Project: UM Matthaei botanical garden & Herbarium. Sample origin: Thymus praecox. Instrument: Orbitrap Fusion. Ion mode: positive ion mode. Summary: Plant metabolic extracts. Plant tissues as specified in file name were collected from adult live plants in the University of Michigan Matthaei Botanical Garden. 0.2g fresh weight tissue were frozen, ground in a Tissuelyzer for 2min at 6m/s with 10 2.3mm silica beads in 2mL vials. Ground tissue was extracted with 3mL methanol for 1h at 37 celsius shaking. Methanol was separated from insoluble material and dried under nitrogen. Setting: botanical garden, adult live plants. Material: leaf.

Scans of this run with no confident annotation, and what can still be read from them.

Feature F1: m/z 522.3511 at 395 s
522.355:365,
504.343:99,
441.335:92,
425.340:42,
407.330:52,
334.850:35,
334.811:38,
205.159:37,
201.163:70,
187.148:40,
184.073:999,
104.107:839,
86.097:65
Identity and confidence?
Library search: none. Candidate ion formulas, none certain: C26H49N3NaO6+ (79% of fragment height). Fragments with one fitting formula: 104.107 C5H14NO+, 86.097 C5H12N+. Possible markers: 104.107 (choline).

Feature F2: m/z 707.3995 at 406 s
707.394:36 <C38H59O12+ (precursor)>,
689.388:64,
459.346:999 <C29H47O4+>,
441.336:830 <C29H45O3+>,
423.325:143,
205.160:31,
189.164:65 <C14H21+>,
127.039:65 <C6H7O3+>,
109.029:41 <C6H5O2+>,
85.029:48 <C4H5O2+>
Annotation?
C38H59O12+; most likely C38H58O12 as [M+H]+. No structure assigned.

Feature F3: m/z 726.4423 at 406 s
443.353:113 <C29H47O3+>,
425.341:999,
407.331:245 <C29H43O+>,
367.298:176,
231.050:114 <C9H11O7+>,
203.180:128 <C15H23+>,
201.163:122,
187.148:140 <C14H19+>,
163.148:104 <C12H19+>,
133.101:91 <C10H13+>,
127.039:232 <C6H7O3+>,
109.029:89 <C6H5O2+>,
105.018:127 <C3H5O4+>,
85.029:143 <C4H5O2+>
Best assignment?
Best ion formula, uncertain: C38H64NO12+.
